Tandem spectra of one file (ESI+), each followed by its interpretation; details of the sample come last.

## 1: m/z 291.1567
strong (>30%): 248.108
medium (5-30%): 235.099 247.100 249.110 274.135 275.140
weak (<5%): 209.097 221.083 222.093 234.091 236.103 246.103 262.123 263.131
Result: Likely metal adduct ion. RT 3.9 min.

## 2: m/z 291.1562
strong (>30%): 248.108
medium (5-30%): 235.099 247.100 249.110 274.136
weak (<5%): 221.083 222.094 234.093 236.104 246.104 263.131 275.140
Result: Likely metal adduct ion. RT 3.9 min.

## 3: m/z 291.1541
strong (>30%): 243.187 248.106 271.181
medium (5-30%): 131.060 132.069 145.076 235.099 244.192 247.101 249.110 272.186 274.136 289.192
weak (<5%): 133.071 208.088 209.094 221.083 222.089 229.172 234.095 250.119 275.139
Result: Likely metal adduct ion. A better scan would help confirm this. RT 4.0 min.

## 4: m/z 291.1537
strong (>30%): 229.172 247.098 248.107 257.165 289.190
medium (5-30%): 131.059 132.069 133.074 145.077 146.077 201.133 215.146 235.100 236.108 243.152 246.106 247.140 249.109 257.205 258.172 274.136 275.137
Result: Mass differences fit H2S to 257.165, CH4S to 243.152. RT 4.2 min.

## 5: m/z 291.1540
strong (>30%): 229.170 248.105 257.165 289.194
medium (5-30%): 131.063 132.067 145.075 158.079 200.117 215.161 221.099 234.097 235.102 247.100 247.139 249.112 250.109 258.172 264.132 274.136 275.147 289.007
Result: Likely metal adduct ion. A better scan would help confirm this. RT 4.2 min.

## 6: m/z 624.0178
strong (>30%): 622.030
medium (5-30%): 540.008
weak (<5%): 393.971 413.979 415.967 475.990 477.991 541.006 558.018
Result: Likely inorganic or metal-containing ion. A better scan would help confirm this. RT 4.3 min.

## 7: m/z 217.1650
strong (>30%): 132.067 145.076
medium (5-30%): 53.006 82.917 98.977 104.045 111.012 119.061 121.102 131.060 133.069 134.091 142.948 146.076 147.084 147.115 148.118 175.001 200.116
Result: Best ion formula, uncertain: C12H22N2Na+. This ion alone may not settle the call. RT 4.3 min.

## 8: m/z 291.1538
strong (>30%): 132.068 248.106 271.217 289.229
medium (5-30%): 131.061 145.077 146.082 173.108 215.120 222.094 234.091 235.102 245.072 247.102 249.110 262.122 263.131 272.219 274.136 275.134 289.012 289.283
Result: Likely metal adduct ion. A better scan would help confirm this. RT 4.3 min.

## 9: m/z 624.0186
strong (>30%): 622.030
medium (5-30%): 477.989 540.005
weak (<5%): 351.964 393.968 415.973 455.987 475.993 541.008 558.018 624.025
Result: Likely inorganic or metal-containing ion. A better scan would help confirm this. RT 4.3 min.

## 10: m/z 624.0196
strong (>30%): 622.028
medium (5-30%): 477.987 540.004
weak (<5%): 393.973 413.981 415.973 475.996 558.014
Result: Likely inorganic or metal-containing ion. A better scan would help confirm this. RT 4.5 min.

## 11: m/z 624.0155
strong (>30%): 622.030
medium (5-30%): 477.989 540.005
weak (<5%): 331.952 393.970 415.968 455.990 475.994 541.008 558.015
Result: Likely inorganic or metal-containing ion. A better scan would help confirm this. RT 4.6 min.

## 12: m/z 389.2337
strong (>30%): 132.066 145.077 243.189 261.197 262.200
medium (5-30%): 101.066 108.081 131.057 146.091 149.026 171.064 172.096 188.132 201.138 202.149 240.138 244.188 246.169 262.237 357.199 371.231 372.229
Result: Small ions: 146.091 C5H12N3O2+, 108.081 C7H10N+. RT 4.6 min.

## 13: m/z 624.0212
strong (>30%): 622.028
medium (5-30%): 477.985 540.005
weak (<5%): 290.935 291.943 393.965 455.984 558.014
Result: Likely inorganic or metal-containing ion. A better scan would help confirm this. RT 4.8 min.

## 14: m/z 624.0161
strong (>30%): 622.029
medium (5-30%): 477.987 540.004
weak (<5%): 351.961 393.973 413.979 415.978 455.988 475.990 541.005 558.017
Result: Likely inorganic or metal-containing ion. A better scan would help confirm this. RT 4.8 min.

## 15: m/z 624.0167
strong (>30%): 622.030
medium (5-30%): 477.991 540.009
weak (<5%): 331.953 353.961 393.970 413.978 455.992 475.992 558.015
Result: Likely inorganic or metal-containing ion. A better scan would help confirm this. RT 4.8 min.

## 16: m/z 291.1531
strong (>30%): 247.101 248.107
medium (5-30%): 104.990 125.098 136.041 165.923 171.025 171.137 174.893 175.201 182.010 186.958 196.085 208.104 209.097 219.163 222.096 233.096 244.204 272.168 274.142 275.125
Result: Small ions: 125.098 C8H13O+. RT 4.9 min.

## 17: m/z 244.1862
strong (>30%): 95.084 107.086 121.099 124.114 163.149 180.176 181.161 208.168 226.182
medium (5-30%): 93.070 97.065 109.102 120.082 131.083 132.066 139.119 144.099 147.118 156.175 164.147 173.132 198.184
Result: Mass differences fit 2 H2O to 208.168, CH2O2 to 198.184. Small ions: 156.175 C10H22N+, 124.114 C8H14N+, 109.102 C8H13+. RT 5.0 min.

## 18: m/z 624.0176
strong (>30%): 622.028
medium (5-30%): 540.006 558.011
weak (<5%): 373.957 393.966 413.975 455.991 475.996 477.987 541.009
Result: Likely inorganic or metal-containing ion. A better scan would help confirm this. RT 5.1 min.

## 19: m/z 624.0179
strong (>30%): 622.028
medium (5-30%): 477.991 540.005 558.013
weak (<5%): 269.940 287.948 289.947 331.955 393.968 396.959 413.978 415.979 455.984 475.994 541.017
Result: Likely inorganic or metal-containing ion. A better scan would help confirm this. RT 5.4 min.

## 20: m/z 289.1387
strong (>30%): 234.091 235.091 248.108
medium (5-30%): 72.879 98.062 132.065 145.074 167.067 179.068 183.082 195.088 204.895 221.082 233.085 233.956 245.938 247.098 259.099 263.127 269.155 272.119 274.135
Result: Small ions: 132.065 C5H10NO3+. RT 5.5 min.

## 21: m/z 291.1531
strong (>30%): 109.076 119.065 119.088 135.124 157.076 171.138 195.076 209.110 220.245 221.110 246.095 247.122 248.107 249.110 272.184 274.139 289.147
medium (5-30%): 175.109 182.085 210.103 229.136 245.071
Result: Mass differences fit C2H7N to 246.095. RT 5.7 min.

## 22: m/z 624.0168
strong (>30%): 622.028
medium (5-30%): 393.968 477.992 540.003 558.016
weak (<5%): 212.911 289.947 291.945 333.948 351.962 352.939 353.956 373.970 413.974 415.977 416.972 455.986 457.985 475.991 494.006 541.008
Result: Likely inorganic or metal-containing ion. A better scan would help confirm this. RT 5.9 min.

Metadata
Acquired on: impact
Preparation in this study: Sea surface water extracted on C18 or carbon solid phase; aerosol collected as sea spray; injections of 5-20 uL; reversed-phase LC on Bruker maXis Impact QTOF.
Material: sea surface water
Extract: C18 solid-phase filter
Method: injection 20 uL
Data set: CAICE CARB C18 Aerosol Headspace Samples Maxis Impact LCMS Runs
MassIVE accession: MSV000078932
